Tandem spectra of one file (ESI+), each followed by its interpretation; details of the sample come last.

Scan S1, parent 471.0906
185.042 = 5 "C6H10NaO5+"
231.065 = 5 "C13H11O4+"
233.081 = 6 "C13H13O4+"
249.076 = 9 "C13H13O5+"
259.060 = 6 "C14H11O5+"
265.107 = 5 "C14H17O5+"
291.086 = 34 "C15H15O6+ loss of C6H5NaO5"
309.039 = 28 "C17H9O6+ loss of C4H11NaO5"
309.096 = 100
471.090 = 60 "C21H20NaO11+ (precursor)"
What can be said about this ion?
C21H20NaO11+; most likely C21H20O11 as [M+Na]+. No structure assigned. This scan alone may not settle the call. Estimated probability 0.90. RT 4.4 min.
Ranked candidates for C21H20O11 [M+Na]+: Maritimetin-6-O-glucoside, O=C1C(=Cc2ccc(O)c(O)c2)Oc2c1ccc(OC1OC(CO)C(O)C(O)C1O)c2O (0.10) | Luteolin-4'-O-glucoside, O=c1cc(-c2ccc(OC3OC(CO)C(O)C(O)C3O)c(O)c2)oc2cc(O)cc(O)c12 (0.04) | kaempferol-7-O-hexoside, O=c1c(O)c(-c2ccc(O)cc2)oc2cc(OC3OC(CO)C(O)C(O)C3O)cc(O)c12 (0.04) | Kaempferol-3-O-glucoside, O=c1c(OC2OC(CO)C(O)C(O)C2O)c(-c2ccc(O)cc2)oc2cc(O)cc(O)c12 (0.03) | not listed (0.79)

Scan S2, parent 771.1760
153.018 = 20 "C7H5O4+"
165.055 = 100 "C9H9O3+"
217.050 = 8 "C12H9O4+"
235.060 = 35 "C12H11O5+"
261.039 = 9 "C13H9O6+"
405.059 = 10 "C22H13O8+"
423.071 = 18 "C22H15O9+"
441.080 = 11 "C22H17O10+"
465.081 = 19 "C24H17O10+"
483.092 = 8 "C24H19O11+"
Identity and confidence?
Ion formula probably C36H35O19+. This ion alone may not settle the call. Estimated probability 0.65. RT 4.4 min.

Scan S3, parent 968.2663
153.018 = 16 "C7H5O4+"
165.055 = 100 "C9H9O3+"
235.060 = 45 "C12H11O5+"
261.040 = 16 "C13H9O6+"
423.070 = 19 "C22H15O9+"
437.087 = 9 "C23H17O9+"
441.081 = 13 "C22H17O10+"
465.081 = 44 "C24H17O10+"
483.092 = 30 "C24H19O11+"
609.124 = 14 "C30H25O14+"
What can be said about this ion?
C42H50NO25+; most likely C42H46O25 as [M+NH4]+. No structure assigned. Estimated probability 0.85. RT 4.4 min.

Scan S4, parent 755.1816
127.039 = 5 "C6H7O3+"
153.018 = 9 "C7H5O4+"
181.049 = 100 "C9H9O4+"
395.076 = 23 "C21H15O8+"
407.076 = 21 "C22H15O8+"
413.087 = 5 "C21H17O9+"
425.087 = 15 "C22H17O9+"
449.086 = 9 "C24H17O9+"
575.120 = 5 "C30H23O12+ loss of C6H12O6"
593.129 = 32 "C30H25O13+ loss of C6H10O5"
Which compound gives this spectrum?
C36H35O18+; most likely C36H34O18 as [M+H]+. No structure assigned. Estimated probability 0.80. RT 4.4 min.

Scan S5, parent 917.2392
181.049 = 41 "C9H9O4+"
395.076 = 15 "C21H15O8+"
407.076 = 13 "C22H15O8+"
413.087 = 4 "C21H17O9+"
425.086 = 11 "C22H17O9+"
449.086 = 10 "C24H17O9+"
557.106 = 3
575.119 = 6 "C30H23O12+"
593.129 = 100 "C30H25O13+"
755.174 = 4
What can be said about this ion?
Ion formula probably C42H45O23+. Estimated probability 0.62. RT 4.4 min.

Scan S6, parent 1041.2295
153.018 = 100 "C7H5O4+"
523.105 = 31
539.096 = 26
565.114 = 31
567.089 = 29
581.107 = 27
585.102 = 36 "C31H21O12+"
609.104 = 37 "C33H21O12+"
711.135 = 40 "C37H27O15+"
735.132 = 30 "C39H27O15+"
Best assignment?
C51H45O24+; most likely C51H44O24 as [M+H]+. No structure assigned. Estimated probability 0.82. RT 4.4 min.

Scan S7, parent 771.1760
153.018 = 25 "C7H5O4+"
165.055 = 100 "C9H9O3+"
217.050 = 6 "C12H9O4+"
235.060 = 36 "C12H11O5+"
261.039 = 12 "C13H9O6+"
405.060 = 10 "C22H13O8+"
423.070 = 18 "C22H15O9+"
441.080 = 13
465.083 = 24 "C24H17O10+"
483.091 = 8 "C24H19O11+"
What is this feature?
Ion formula probably C36H35O19+. This scan alone may not settle the call. Estimated probability 0.65. RT 4.4 min.

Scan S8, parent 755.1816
127.039 = 5 "C6H7O3+"
153.018 = 9 "C7H5O4+"
181.049 = 100 "C9H9O4+"
395.076 = 21 "C21H15O8+"
407.076 = 21 "C22H15O8+"
413.087 = 5 "C21H17O9+"
425.086 = 13 "C22H17O9+"
449.086 = 11 "C24H17O9+"
575.118 = 8 "C30H23O12+ loss of C6H12O6"
593.128 = 31 "C30H25O13+ loss of C6H10O5"
What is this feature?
C36H35O18+; most likely C36H34O18 as [M+H]+. No structure assigned. Estimated probability 0.80. RT 4.4 min.

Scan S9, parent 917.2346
153.018 = 9 "C7H5O4+"
181.049 = 100 "C9H9O4+"
395.076 = 26 "C21H15O8+"
407.076 = 25 "C22H15O8+"
413.085 = 6 "C21H17O9+"
425.087 = 16 "C22H17O9+"
449.086 = 23 "C24H17O9+"
557.108 = 5 "C30H21O11+"
575.118 = 10 "C30H23O12+"
593.129 = 96 "C30H25O13+"
Which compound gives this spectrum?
Ion formula probably C42H45O23+. Estimated probability 0.62. RT 4.4 min.

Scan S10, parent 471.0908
231.065 = 5 "C13H11O4+"
233.081 = 6 "C13H13O4+"
249.076 = 9 "C13H13O5+"
259.060 = 5 "C14H11O5+"
265.107 = 4 "C14H17O5+"
277.070 = 4 "C14H13O6+ loss of C7H7NaO5"
291.086 = 33 "C15H15O6+ loss of C6H5NaO5"
309.040 = 20 "C17H9O6+ loss of C4H11NaO5"
309.096 = 100
471.090 = 42 "C21H20NaO11+ (precursor)"
Identity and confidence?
C21H20NaO11+; most likely C21H20O11 as [M+Na]+. No structure assigned. This scan alone may not settle the call. Estimated probability 0.85. RT 4.4 min.
Ranked candidates for C21H20O11 [M+Na]+: Maritimetin-6-O-glucoside, O=C1C(=Cc2ccc(O)c(O)c2)Oc2c1ccc(OC1OC(CO)C(O)C(O)C1O)c2O (0.09) | Luteolin-4'-O-glucoside, O=c1cc(-c2ccc(OC3OC(CO)C(O)C(O)C3O)c(O)c2)oc2cc(O)cc(O)c12 (0.03) | kaempferol-7-O-hexoside, O=c1c(O)c(-c2ccc(O)cc2)oc2cc(OC3OC(CO)C(O)C(O)C3O)cc(O)c12 (0.03) | Kaempferol-3-O-glucoside, O=c1c(OC2OC(CO)C(O)C(O)C2O)c(-c2ccc(O)cc2)oc2cc(O)cc(O)c12 (0.03) | not listed (0.82)

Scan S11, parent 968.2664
153.018 = 12 "C7H5O4+"
165.055 = 100 "C9H9O3+"
235.061 = 42 "C12H11O5+"
261.039 = 13 "C13H9O6+"
423.071 = 20 "C22H15O9+"
437.087 = 9 "C23H17O9+"
441.083 = 18 "C22H17O10+"
465.083 = 31 "C24H17O10+"
483.093 = 25 "C24H19O11+"
609.124 = 20 "C30H25O14+"
What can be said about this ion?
C42H50NO25+; most likely C42H46O25 as [M+NH4]+. No structure assigned. Estimated probability 0.84. RT 4.4 min.

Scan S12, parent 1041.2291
127.039 = 27 "C6H7O3+"
153.018 = 100 "C7H5O4+"
523.101 = 27
539.098 = 25
565.113 = 37
567.092 = 42
585.102 = 37 "C31H21O12+"
599.116 = 28
609.101 = 40 "C33H21O12+"
711.134 = 36 "C37H27O15+"
Identity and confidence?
C51H45O24+; most likely C51H44O24 as [M+H]+. No structure assigned. Estimated probability 0.82. RT 4.4 min.

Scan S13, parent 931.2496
153.018 = 5 "C7H5O4+"
181.049 = 85 "C9H9O4+"
395.076 = 38 "C21H15O8+"
407.076 = 29 "C22H15O8+"
427.103 = 18 "C22H19O9+"
439.102 = 14 "C23H19O9+"
449.087 = 18 "C24H17O9+"
453.117 = 5 "C24H21O9+"
481.113 = 40 "C25H21O10+"
607.144 = 100 "C31H27O13+"
Identity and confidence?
Ion formula probably C43H47O23+. Estimated probability 0.54. RT 4.4 min.

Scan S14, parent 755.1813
153.018 = 18 "C7H5O4+"
181.049 = 100 "C9H9O4+"
389.065 = 12 "C22H13O7+"
395.076 = 22 "C21H15O8+"
407.076 = 45 "C22H15O8+"
425.087 = 11 "C22H17O9+"
431.076 = 11 "C24H15O8+"
449.087 = 33 "C24H17O9+"
575.118 = 13 "C30H23O12+ loss of C6H12O6"
593.128 = 51 "C30H25O13+ loss of C6H10O5"
Best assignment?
C36H35O18+; most likely C36H34O18 as [M+H]+. No structure assigned. Estimated probability 0.80. RT 4.4 min.

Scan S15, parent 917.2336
127.039 = 7 "C6H7O3+"
153.018 = 15 "C7H5O4+"
389.065 = 14 "C22H13O7+"
407.076 = 42 "C22H15O8+"
431.076 = 16 "C24H15O8+"
449.086 = 49 "C24H17O9+"
467.097 = 8 "C24H19O10+"
515.097 = 9 "C28H19O10+"
575.118 = 8 "C30H23O12+"
593.129 = 100 "C30H25O13+"
What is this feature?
C42H45O23+; most likely C42H44O23 as [M+H]+. No structure assigned. Estimated probability 0.74. RT 4.4 min.

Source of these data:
Source: Malus domestica
Instrument: Orbitrap Fusion
Sample: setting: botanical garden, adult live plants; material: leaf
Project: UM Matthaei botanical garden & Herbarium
Keywords: Plant peptides
Accession: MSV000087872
